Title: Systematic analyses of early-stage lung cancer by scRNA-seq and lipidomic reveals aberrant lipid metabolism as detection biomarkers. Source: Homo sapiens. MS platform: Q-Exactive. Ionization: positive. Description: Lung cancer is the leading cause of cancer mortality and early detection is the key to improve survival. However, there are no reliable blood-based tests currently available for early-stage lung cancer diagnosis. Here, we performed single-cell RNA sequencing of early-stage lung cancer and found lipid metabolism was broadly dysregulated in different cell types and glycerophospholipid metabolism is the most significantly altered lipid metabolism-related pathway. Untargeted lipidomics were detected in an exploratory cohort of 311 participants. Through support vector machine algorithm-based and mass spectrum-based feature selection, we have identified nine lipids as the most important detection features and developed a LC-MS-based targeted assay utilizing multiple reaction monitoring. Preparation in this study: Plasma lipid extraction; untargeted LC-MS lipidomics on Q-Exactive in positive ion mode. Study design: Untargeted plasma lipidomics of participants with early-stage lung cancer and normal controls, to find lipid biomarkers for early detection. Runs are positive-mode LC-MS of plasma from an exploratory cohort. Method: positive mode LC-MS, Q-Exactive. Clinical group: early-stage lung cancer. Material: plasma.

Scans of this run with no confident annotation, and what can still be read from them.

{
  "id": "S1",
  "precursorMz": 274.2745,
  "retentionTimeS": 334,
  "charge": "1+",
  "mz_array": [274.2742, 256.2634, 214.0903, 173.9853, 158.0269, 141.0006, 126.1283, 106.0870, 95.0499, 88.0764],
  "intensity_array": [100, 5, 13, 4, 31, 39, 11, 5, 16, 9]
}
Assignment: Ion formula C16H36NO2+; adduct and structure open.

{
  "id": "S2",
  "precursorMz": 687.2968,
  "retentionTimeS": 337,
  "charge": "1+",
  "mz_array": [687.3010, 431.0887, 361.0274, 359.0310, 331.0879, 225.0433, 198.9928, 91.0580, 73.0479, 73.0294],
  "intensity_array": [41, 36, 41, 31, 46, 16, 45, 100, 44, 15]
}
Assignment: Small ions: 73.0294 C3H5O2+.

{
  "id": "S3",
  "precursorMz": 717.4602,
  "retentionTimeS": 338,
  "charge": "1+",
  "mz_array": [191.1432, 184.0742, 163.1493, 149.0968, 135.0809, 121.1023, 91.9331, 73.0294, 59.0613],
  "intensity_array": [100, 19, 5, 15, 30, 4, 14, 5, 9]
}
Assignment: Likely Antioxidant TH-1790, Cc1cc(C(C)(C)C)c(O)c(C)c1Cn1c(=O)n(Cc2c(C)cc(C(C)(C)C)c(O)c2C)c(=O)n(Cc2c(C)cc(C(C)(C)C)c(O)c2C)c1=O (C42H57N3O6, [M+NH4]+). Estimated probability 0.80.
Peaks: 59.0613 = C2H7N2+; 73.0294 = C3H5O2+; 121.1023 = C9H13+; 135.0809 = C9H11O+; 149.0968 = C10H13O+; 163.1493 = C12H19+; 191.1432 = C13H19O+ (piece *Cc1c(C)cc(C(C)(C)C)c(O)c1C)
Structure candidates for C42H57N3O6 [M+NH4]+, most likely first: 0.80 Antioxidant TH-1790, Cc1cc(C(C)(C)C)c(O)c(C)c1Cn1c(=O)n(Cc2c(C)cc(C(C)(C)C)c(O)c2C)c(=O)n(Cc2c(C)cc(C(C)(C)C)c(O)c2C)c1=O; 0.20 something else
